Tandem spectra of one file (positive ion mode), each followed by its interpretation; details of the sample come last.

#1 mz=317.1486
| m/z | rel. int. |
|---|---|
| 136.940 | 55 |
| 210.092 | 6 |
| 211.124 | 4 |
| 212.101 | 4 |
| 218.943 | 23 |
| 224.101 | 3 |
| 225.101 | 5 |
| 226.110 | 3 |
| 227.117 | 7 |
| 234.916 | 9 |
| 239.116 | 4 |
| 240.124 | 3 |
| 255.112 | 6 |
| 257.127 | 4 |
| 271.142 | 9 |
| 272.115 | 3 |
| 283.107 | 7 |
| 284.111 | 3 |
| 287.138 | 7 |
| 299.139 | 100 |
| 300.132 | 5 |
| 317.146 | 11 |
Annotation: Neutral losses: H2O to 299.139. Ion formula probably C17H21N2O4+. This ion alone may not settle the call. (p = 0.83). Retention time: 23 s.

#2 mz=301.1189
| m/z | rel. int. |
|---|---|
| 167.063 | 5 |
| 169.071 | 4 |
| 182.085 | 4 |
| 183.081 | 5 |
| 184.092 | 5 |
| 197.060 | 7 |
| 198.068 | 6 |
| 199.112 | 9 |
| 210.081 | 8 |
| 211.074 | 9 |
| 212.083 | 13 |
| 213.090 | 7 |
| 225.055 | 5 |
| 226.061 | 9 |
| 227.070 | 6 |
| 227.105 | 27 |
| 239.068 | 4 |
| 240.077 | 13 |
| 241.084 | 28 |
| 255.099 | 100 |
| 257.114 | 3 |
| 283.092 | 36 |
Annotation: Ion formula probably C16H17N2O4+. A better scan would help confirm this. Retention time: 21 s.

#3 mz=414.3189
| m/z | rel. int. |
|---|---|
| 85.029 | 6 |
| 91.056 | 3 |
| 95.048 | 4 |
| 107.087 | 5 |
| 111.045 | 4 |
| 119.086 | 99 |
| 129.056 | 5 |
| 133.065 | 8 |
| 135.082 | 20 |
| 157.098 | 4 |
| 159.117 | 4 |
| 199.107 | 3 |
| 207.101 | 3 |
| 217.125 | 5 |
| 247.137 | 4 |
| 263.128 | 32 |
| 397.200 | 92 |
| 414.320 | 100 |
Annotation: Low-mass fragments fit 119.086 C9H11+, 85.029 C4H5O2+. Formula: undetermined. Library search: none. Retention time: 57 s.

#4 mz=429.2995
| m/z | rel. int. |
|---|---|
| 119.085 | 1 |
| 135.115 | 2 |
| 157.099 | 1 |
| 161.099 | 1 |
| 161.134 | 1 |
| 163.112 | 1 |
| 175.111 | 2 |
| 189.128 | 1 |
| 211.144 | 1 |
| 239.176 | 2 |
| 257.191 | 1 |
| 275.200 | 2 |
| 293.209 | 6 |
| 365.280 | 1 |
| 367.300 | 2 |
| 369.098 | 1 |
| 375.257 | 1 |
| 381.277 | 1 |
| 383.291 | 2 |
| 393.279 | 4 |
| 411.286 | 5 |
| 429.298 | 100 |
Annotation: Neutral losses: 2 H2O to 393.279. Ion formula probably C27H41O4+. (p = 0.84). Retention time: 32 s.

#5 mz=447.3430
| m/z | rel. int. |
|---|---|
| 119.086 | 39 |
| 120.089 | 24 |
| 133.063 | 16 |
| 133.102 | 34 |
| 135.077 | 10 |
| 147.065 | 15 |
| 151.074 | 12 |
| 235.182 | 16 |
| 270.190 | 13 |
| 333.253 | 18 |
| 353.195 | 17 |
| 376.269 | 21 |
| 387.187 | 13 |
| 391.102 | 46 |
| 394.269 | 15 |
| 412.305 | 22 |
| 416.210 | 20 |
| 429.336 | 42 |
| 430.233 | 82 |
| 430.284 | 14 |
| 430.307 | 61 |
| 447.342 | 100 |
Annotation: Neutral losses: H2O to 429.336. Low-mass fragments fit 133.102 C10H13+, 119.086 C9H11+. Formula: undetermined. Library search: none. Retention time: 42 s.

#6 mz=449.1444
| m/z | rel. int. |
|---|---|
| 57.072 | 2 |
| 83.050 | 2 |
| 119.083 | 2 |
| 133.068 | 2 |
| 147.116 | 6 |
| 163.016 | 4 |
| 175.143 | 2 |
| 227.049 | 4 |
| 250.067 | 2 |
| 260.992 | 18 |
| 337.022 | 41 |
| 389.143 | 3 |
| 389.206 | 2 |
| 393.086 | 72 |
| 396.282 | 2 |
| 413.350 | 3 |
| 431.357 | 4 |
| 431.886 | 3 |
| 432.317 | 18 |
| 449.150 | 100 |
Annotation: Neutral losses: C4H8 to 393.086. Ion formula probably C19H31O8P2+. A better scan would help confirm this. (p = 0.54). Retention time: 54 s.
Chance of each structure for C19H30O8P2 [M+H]+: CC(C)(C)c1ccc(OP2(=O)OCC3(COP(=O)(O)OC3)CO2)c(C(C)(C)C)c1: 0.23; none of these: 0.77

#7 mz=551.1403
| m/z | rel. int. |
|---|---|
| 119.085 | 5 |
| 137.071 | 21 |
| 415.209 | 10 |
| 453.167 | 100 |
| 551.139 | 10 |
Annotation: Neutral losses: H3PO4 to 453.167. Low-mass fragments fit 119.085 C9H11+. Formula: undetermined. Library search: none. Retention time: 37 s.

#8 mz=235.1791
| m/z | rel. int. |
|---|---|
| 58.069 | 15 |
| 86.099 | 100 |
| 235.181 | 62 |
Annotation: Ion formula probably C14H23N2O+. A better scan would help confirm this. Some main peaks are unassigned, so the spectrum may be mixed. Retention time: 49 s.

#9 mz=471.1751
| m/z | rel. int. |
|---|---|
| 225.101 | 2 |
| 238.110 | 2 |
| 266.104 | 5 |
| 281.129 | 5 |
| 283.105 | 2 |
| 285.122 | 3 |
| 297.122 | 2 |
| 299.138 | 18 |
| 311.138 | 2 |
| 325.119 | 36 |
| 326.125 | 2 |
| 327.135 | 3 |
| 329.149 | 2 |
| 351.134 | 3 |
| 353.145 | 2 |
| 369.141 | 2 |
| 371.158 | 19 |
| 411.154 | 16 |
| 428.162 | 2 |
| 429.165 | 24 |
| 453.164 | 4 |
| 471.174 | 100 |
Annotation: Neutral losses: C2H2O to 429.165, C6H10O4 to 325.119. Candidate ion formulas, none certain: C24H27N2O8+ (score 0.26, explains 97%). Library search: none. Retention time: 21 s.

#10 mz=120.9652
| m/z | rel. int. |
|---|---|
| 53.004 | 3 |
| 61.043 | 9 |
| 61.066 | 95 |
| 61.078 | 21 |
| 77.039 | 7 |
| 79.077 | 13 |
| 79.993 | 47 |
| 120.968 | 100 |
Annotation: Formula: undetermined. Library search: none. Retention time: 28 s.

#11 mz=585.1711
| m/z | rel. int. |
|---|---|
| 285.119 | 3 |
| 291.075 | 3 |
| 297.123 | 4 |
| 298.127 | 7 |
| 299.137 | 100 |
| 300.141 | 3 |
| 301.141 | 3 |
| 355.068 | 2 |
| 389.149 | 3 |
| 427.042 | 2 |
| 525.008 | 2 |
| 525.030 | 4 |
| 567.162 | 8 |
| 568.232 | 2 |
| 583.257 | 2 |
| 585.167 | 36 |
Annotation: Candidate ion formulas, none certain: C28H29N2O12+ (score 0.12, explains 75%). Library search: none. Retention time: 30 s.

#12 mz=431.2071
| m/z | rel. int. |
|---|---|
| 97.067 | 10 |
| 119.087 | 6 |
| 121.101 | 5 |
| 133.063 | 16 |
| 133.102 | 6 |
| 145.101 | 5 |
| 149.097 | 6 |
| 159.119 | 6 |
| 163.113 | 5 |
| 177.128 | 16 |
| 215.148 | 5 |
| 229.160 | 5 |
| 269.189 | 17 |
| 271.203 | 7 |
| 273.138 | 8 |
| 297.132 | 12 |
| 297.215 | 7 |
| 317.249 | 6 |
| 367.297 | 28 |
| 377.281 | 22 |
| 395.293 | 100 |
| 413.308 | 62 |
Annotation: Ion formula probably C24H31O7+. A better scan would help confirm this. Retention time: 39 s.

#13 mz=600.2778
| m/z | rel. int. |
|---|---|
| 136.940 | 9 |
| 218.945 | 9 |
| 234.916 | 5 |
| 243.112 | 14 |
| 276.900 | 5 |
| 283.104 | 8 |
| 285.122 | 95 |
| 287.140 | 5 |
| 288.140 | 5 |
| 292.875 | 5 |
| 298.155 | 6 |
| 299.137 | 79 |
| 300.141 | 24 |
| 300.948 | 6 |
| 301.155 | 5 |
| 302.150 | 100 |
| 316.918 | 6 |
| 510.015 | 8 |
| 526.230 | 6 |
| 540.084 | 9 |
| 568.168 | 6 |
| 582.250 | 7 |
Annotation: Ion formula probably C33H38N5O6+. (p = 0.80). Retention time: 24 s.

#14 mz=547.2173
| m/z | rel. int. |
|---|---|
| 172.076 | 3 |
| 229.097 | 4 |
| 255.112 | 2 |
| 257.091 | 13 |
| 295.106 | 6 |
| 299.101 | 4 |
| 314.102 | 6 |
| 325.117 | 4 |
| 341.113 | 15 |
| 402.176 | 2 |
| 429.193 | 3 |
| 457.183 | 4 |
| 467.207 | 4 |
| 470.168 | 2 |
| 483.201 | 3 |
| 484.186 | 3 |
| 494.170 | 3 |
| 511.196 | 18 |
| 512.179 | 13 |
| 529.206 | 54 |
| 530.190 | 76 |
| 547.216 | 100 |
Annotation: Fragments: 530.190 C29H28N3O7+, 529.206 C29H29N4O6+, 511.196 C29H27N4O5+, 341.113 C18H17N2O5+. Likely formula C29H30N4O7 ([M+H]+, ion C29H31N4O7+). (p = 0.80). Retention time: 21 s.

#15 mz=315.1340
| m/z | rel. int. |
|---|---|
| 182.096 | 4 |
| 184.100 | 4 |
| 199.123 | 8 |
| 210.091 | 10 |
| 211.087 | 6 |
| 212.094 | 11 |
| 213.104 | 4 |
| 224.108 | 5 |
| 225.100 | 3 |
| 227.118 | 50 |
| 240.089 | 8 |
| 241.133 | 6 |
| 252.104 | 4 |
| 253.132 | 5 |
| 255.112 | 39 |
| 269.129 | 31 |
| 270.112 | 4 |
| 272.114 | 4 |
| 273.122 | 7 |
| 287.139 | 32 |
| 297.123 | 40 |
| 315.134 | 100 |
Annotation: Neutral losses: CO to 287.139, CH2O2 to 269.129. Peaks explained: 297.123 C17H17N2O3+, 255.112 C15H15N2O2+, 227.118 C14H15N2O+. Tentatively C=CC1=C(C)C(=O)NC1=Cc1[nH]c(C=O)c(CCC(=O)O)c1C or a related isomer (C17H18N2O4, [M+H]+). Class: Tetrapyrroles and derivatives. (p = 0.51). Retention time: 21 s.
Chance of each structure for C17H18N2O4 [M+H]+: C=CC1=C(C)C(=O)NC1=Cc1[nH]c(C=O)c(CCC(=O)O)c1C: 0.41; C=CC1=C(C)C(=Cc2[nH]c(C=O)c(CCC(=O)O)c2C)NC1=O: 0.23; none of these: 0.36

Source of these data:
Organism: Homo sapiens
Study design: Lipidomics of retinal exudates in Coats disease, comparing subretinal fluid and cyst/blood-derived material with plasma from patients and a control. Pooled plasma, lipid standards and experiment pools serve as quality and reference samples.
Clinical group: Coats disease
Study: Metabolomics Workbench ST000669 - GNPS - Characterization of Retinal Exudates in Coats Disease - lipid profile
Keywords: Metabolomics Workbench, ST000669, MS analysis
MassIVE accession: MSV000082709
